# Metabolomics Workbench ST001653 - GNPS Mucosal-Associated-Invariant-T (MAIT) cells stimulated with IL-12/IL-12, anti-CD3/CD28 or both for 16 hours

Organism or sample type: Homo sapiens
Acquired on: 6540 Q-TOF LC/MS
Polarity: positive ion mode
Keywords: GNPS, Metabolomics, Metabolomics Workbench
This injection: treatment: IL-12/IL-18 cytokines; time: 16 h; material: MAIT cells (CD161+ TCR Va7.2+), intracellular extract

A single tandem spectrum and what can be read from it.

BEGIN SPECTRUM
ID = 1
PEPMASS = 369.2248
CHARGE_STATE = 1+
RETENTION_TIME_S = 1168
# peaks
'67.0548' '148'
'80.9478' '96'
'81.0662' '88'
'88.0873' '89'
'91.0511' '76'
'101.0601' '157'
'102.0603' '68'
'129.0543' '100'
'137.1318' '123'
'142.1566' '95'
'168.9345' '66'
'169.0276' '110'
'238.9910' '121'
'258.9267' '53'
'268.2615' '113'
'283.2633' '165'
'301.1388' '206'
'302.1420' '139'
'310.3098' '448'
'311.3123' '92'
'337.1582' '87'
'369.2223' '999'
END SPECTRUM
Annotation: Unassigned.
